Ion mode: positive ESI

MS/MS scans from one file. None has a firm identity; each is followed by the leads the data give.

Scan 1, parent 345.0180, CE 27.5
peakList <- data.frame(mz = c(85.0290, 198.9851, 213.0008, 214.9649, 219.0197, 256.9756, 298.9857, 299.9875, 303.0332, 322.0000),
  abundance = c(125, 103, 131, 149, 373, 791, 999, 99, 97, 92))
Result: By mass alone: 85.0290 C4H5O2+.

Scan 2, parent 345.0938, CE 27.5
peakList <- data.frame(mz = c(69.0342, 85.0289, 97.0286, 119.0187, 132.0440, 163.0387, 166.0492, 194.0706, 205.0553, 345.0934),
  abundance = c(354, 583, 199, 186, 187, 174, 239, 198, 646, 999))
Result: By mass alone: 97.0286 C5H5O2+, 85.0289 C4H5O2+, 69.0342 C4H5O+.

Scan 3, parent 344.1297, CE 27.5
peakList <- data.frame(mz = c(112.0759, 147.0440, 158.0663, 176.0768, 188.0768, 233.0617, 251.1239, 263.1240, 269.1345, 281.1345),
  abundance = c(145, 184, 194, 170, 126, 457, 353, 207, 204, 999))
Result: By mass alone: 112.0759 C6H10NO+. Ranked ion formulas (unconfirmed): C19H19FNO4+ 0.09.

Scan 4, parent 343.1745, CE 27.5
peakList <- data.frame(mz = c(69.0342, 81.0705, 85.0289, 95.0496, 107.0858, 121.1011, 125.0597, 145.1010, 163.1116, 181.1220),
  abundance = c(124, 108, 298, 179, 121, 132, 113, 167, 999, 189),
  ion = c("C4H5O+", "C6H9+", "C4H5O2+", "C6H7O+", "C8H11+", "C9H13+", "C7H9O2+", "C11H13+", "C11H15O+", "C11H17O2+"))
Result: C17H27O7+; most likely C17H26O7 as [M+H]+. No structure assigned.
Structure candidates for C17H26O7 [M+H]+, most likely first: Jasmolone glucoside, CCC=CCC1=C(C)C(OC2OC(CO)C(O)C(O)C2O)CC1=O, p=13%; not listed, p=87%

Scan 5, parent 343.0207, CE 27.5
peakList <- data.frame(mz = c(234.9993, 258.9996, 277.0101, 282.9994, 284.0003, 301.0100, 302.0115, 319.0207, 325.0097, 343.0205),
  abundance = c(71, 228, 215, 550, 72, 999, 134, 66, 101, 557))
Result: Likely metal adduct ion.

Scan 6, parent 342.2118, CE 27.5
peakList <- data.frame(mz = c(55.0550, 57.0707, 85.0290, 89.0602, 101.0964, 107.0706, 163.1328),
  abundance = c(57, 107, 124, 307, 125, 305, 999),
  ion = c("C4H7+", "C4H9+", "C4H5O2+", "C4H9O2+", "C6H13O+", "C4H11O3+", "C8H19O3+"))
Result: [M+NH4]+ of C14H28O8; probably CCCCOCCOCCOC1OC(CO)C(O)C(O)C1O or a near isomer.
Structure candidates for C14H28O8 [M+NH4]+, most likely first: CCCCOCCOCCOC1OC(CO)C(O)C(O)C1O, p=74%; not listed, p=26%

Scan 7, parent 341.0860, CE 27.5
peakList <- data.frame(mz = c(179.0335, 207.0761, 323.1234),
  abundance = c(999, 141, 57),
  ion = c("C9H7O4+", NA, NA))
Result: Tentatively Esculin, O=c1ccc2cc(OC3OC(CO)C(O)C(O)C3O)c(O)cc2o1 or a related isomer (C15H16O9, [M+H]+).

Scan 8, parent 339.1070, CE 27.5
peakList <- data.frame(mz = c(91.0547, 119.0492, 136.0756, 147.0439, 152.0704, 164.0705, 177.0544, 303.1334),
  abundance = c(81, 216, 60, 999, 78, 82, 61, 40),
  ion = c("C7H7+", "C8H7O+", NA, "C9H7O2+", NA, NA, "C10H9O3+", NA))
Result: Tentatively 4-P-Coumaroylquinic acid, O=C(C=Cc1ccc(O)cc1)OC1C(O)CC(O)(C(=O)O)CC1O or a related isomer (C16H18O8, [M+H]+).
Structure candidates for C16H18O8 [M+H]+, most likely first: O=C(C=Cc1ccc(O)cc1)OC1CC(O)(C(=O)O)CC(O)C1O, p=30%; 4-P-Coumaroylquinic acid, O=C(C=Cc1ccc(O)cc1)OC1C(O)CC(O)(C(=O)O)CC1O, p=12%; not listed, p=58%

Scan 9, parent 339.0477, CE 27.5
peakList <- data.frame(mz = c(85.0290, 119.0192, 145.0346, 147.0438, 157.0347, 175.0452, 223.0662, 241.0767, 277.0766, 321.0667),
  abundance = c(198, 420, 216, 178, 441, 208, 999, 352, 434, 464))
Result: By mass alone: 85.0290 C4H5O2+.

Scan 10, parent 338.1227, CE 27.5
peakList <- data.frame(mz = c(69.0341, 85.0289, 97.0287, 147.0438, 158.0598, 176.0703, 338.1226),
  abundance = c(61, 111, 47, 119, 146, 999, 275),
  ion = c("C4H5O+", "C4H5O2+", "C5H5O2+", "C9H7O2+", "C10H8NO+", "C10H10NO2+", "C16H20NO7+ precursor"))
Result: C16H20NO7+; most likely C16H19NO7 as [M+H]+. No structure assigned. Likely class: Organooxygen compounds.

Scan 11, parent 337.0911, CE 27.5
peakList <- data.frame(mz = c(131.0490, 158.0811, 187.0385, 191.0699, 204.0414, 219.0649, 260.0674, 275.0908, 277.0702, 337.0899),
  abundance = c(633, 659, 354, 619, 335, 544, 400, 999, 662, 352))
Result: Precursor loses C2H4O2 to 277.0702. By mass alone: 158.0811 C7H12NO3+.

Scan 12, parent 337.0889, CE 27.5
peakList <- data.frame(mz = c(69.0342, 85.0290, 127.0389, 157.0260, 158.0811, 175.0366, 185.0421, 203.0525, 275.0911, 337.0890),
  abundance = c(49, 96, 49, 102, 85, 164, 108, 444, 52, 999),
  ion = c("C4H5O+", "C4H5O2+", "C6H7O3+", "C8H6NaO2+", NA, "C8H8NaO3+", "C6H10NaO5+", "C6H12NaO6+", NA, "C14H18NaO8+ precursor"))
Result: Tentatively Mandelic acid O-Glucopyranoside, O=C(O)C(OC1OC(CO)C(O)C(O)C1O)c1ccccc1 or a related isomer (C14H18O8, [M+Na]+).
Structure candidates for C14H18O8 [M+Na]+, most likely first: Mandelic acid O-Glucopyranoside, O=C(O)C(OC1OC(CO)C(O)C(O)C1O)c1ccccc1, p=65%; Phyllanthurinolactone, O=C1C=C2C=CC(OC3OC(CO)C(O)C(O)C3O)CC2O1, p=5%; O=C(O)c1ccccc1COC1OC(CO)C(O)C(O)C1O, p=3%; not listed, p=27%

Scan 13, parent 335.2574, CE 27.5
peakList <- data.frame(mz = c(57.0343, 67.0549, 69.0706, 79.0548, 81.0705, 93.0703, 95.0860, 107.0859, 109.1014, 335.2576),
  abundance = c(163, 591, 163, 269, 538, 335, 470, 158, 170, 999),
  ion = c("C3H5O+", "C5H7+", "C5H9+", "C6H7+", "C6H9+", "C7H9+", "C7H11+", "C8H11+", "C8H13+", "C21H35O3+ precursor"))
Result: Tentatively the lipid MG 18:3 (C21H36O4, [M+H-H2O]+).

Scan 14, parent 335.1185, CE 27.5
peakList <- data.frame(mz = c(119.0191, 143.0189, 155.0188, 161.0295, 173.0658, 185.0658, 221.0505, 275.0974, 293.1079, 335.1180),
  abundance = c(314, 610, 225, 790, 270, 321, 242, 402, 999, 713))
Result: Precursor loses C2H2O to 293.1079, C2H4O2 to 275.0974, C6H10O5 to 173.0658.

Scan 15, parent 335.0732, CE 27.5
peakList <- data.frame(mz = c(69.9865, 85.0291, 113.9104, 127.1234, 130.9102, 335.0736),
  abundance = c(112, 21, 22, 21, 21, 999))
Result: Likely inorganic or metal-containing ion.

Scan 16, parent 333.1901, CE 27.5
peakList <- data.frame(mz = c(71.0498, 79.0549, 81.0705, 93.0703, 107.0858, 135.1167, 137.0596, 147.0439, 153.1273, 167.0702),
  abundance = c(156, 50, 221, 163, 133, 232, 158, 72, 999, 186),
  ion = c("C4H7O+", "C6H7+", "C6H9+", "C7H9+", "C8H11+", "C10H15+", "C8H9O2+", "C9H7O2+", "C10H17O+", "C9H11O3+"))
Result: C16H29O7+; most likely C16H28O7 as [M+H]+. No structure assigned.

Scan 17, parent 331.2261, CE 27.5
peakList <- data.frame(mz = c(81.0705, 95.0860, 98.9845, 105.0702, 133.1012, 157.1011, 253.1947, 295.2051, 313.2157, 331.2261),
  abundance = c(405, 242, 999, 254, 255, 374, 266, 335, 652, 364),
  ion = c("C6H9+", "C7H11+", NA, "C8H9+", "C10H13+", "C12H13+", "C19H25+", "C21H27O+", "C21H29O2+", "C21H31O3+ precursor"))
Result: The ion is C21H31O3+.

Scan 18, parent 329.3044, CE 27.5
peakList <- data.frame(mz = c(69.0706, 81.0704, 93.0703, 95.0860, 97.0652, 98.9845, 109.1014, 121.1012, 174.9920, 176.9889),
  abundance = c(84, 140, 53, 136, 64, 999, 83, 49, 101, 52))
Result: C20H41O3+; most likely C20H40O3 as [M+H]+. No structure assigned. Some main peaks are unassigned, so the spectrum may be mixed.

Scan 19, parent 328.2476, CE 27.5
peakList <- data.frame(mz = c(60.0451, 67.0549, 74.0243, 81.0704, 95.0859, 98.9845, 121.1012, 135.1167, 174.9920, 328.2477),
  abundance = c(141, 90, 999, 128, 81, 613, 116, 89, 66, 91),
  ion = c("C2H6NO+", "C5H7+", "C2H4NO2+", "C6H9+", "C7H11+", NA, "C9H13+", "C10H15+", NA, "C18H34NO4+ precursor"))
Result: C18H34NO4+; most likely C18H33NO4 as [M+H]+. No structure assigned.

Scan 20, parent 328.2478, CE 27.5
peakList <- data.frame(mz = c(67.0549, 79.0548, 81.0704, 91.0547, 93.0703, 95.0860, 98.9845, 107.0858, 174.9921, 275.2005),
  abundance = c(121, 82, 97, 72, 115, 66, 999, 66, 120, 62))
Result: C18H34NO4+; most likely C18H30O4 as [M+NH4]+. No structure assigned. Some main peaks are unassigned, so the spectrum may be mixed.

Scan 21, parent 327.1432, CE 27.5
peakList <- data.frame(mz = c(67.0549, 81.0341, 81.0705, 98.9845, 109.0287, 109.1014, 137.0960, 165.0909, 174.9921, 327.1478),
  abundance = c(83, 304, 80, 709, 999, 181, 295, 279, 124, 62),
  ion = c("C5H7+", "C5H5O+", "C6H9+", NA, "C6H5O2+", "C8H13+", "C9H13O+", "C10H13O2+", NA, "C16H23O7+ precursor"))
Result: Ion formula probably C16H23O7+. This spectrum alone may not be enough to confirm it.

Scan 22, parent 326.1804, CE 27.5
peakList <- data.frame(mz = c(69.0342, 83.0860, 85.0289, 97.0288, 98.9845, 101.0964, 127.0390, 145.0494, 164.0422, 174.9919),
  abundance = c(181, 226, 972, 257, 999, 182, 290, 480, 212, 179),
  ion = c("C4H5O+", "C6H11+", "C4H5O2+", "C5H5O2+", NA, "C6H13O+", "C6H7O3+", "C6H9O4+", NA, NA))
Result: C13H28NO8+; most likely C13H24O8 as [M+NH4]+. No structure assigned.

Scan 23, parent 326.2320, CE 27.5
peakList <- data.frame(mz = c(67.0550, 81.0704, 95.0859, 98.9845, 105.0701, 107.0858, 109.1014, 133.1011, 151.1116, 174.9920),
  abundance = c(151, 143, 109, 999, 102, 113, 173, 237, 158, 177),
  ion = c("C5H7+", "C6H9+", "C7H11+", NA, "C8H9+", "C8H11+", "C8H13+", "C10H13+", "C10H15O+", NA))
Result: C18H32NO4+; most likely C18H28O4 as [M+NH4]+. No structure assigned.

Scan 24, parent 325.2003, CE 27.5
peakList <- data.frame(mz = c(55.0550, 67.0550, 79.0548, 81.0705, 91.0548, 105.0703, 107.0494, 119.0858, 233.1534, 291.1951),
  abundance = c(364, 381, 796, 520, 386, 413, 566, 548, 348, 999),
  ion = c("C4H7+", "C5H7+", "C6H7+", "C6H9+", "C7H7+", "C8H9+", "C7H7O+", "C9H11+", "C15H21O2+", NA))
Result: The ion is C18H29O5+.

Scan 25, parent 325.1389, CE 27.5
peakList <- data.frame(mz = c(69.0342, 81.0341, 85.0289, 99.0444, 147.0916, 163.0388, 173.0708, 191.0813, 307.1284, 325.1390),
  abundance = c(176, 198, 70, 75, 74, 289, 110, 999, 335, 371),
  ion = c("C4H5O+", "C5H5O+", "C4H5O2+", "C5H7O2+", "C9H11N2+", "C9H7O3+", "C10H9N2O+", "C10H11N2O2+ (*n1c(=O)c(=O)[nH]c2cc(C)c(C)cc21)", "C15H19N2O5+", "C15H21N2O6+ precursor"))
Result: Likely Quinoxalinedione + 2Methyl +, Cc1cc2[nH]c(=O)c(=O)n(CC(O)C(O)C(O)CO)c2cc1C (C15H20N2O6, [M+H]+). Likely class: Diazanaphthalenes.
Structure candidates for C15H20N2O6 [M+H]+, most likely first: Quinoxalinedione + 2Methyl +, Cc1cc2[nH]c(=O)c(=O)n(CC(O)C(O)C(O)CO)c2cc1C, p=76%; not listed, p=24%

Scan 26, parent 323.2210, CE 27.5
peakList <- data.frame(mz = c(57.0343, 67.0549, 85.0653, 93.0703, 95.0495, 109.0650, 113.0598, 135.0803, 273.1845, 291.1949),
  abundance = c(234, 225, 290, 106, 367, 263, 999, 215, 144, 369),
  ion = c("C3H5O+", "C5H7+", "C5H9O+", "C7H9+", "C6H7O+", "C7H9O+", "C6H9O2+", "C9H11O+", "C18H25O2+", "C18H27O3+"))
Result: Tentatively the lipid FA 18:4;O2 methyl ester (C19H30O4, [M+H]+).

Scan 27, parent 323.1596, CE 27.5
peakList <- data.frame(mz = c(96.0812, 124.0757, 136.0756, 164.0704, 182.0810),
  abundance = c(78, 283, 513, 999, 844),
  ion = c("C6H10N+", "C7H10NO+", "C8H10NO+", "C9H10NO2+", "C9H12NO3+"))
Result: Ion formula probably C16H23N2O5+.

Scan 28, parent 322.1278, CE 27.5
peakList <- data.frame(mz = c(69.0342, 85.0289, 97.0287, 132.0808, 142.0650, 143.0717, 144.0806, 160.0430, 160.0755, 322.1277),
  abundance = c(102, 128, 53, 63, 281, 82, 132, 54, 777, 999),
  ion = c("C4H5O+", "C4H5O2+", "C5H5O2+", "C9H10N+", "C10H8N+", NA, "C10H10N+", NA, "C10H10NO+", "C16H20NO6+ precursor"))
Result: C16H20NO6+; most likely C16H19NO6 as [M+H]+. No structure assigned.

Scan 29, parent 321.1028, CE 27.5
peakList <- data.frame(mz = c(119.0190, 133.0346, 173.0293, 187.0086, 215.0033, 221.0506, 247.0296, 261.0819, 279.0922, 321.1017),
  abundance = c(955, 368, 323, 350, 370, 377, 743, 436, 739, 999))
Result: Precursor loses C2H2O to 279.0922, C2H4O2 to 261.0819.

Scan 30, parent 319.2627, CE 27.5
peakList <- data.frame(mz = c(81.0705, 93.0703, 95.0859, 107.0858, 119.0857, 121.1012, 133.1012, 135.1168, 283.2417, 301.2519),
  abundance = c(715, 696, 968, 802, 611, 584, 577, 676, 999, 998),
  ion = c("C6H9+", "C7H9+", "C7H11+", "C8H11+", "C9H11+", "C9H13+", "C10H13+", "C10H15+", "C21H31+", "C21H33O+"))
Result: Tentatively 3alpha-hydroxy-5alpha-pregnan-20-one, CC(=O)C1CCC2C3CCC4CC(O)CCC4(C)C3CCC12C or a related isomer (C21H34O2, [M+H]+).
Structure candidates for C21H34O2 [M+H]+, most likely first: 3alpha-hydroxy-5alpha-pregnan-20-one, CC(=O)C1CCC2C3CCC4CC(O)CCC4(C)C3CCC12C, p=32%; CC(=O)C1CCC2C3CCC4CC(C)(O)CCC4C3CCC12C, p=6%; CC(=O)C1CCC2C3CCC4(C)CC(O)CCC4C3CCC12C, p=4%; CC=C1CCC2C3CCC4CC(O)CCC4(C)C3C(O)CC12C, p=3%; not listed, p=55%

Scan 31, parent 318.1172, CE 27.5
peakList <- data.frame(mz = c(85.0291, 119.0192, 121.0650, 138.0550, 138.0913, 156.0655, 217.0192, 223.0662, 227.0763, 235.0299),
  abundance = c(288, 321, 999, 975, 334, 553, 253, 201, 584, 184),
  ion = c("C4H5O2+", NA, "C8H9O+", "C7H8NO2+", "C8H12NO+", "C7H10NO3+", NA, NA, "C7H15O8+", NA))
Result: Ion formula probably C13H20NO8+.

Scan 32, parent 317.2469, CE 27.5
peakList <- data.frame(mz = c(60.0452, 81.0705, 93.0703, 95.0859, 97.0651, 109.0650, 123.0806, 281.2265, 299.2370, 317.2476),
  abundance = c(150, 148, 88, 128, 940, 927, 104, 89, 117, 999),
  ion = c(NA, "C6H9+", "C7H9+", "C7H11+", "C6H9O+", "C7H9O+", "C8H11O+", "C21H29+", "C21H31O+", "C21H33O2+ precursor"))
Result: [M+H]+ of C21H32O2; best candidate, uncertain: 20-hydroxypregn-4-en-3-one, CC(O)C1CCC2C3CCC4=CC(=O)CCC4(C)C3CCC12C. Likely class: Steroids and steroid derivatives.
Structure candidates for C21H32O2 [M+H]+, most likely first: 20-hydroxypregn-4-en-3-one, CC(O)C1CCC2C3CCC4=CC(=O)CCC4(C)C3CCC12C, p=55%; Calusterone, CC1CC2=CC(=O)CCC2(C)C2CCC3(C)C(CCC3(C)O)C12, p=7%; CC1CC2=CC(=O)CCC2(C)C2CCC3(C)C(O)CCC3C12C, p=4%; not listed, p=34%

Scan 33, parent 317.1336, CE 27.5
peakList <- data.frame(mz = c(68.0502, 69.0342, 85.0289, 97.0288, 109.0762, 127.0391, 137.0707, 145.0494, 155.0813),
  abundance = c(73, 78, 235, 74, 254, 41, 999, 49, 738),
  ion = c("C4H6N+", "C4H5O+", "C4H5O2+", "C5H5O2+", "C6H9N2+", "C6H7O3+", "C7H9N2O+", "C6H9O4+", "C7H11N2O2+"))
Result: C13H21N2O7+; most likely C13H20N2O7 as [M+H]+. No structure assigned.

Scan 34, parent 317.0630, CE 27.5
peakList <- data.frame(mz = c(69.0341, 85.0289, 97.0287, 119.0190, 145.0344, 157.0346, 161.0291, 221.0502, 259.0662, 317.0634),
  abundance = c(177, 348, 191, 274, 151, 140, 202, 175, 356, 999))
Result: By mass alone: 97.0287 C5H5O2+, 85.0289 C4H5O2+, 69.0341 C4H5O+.
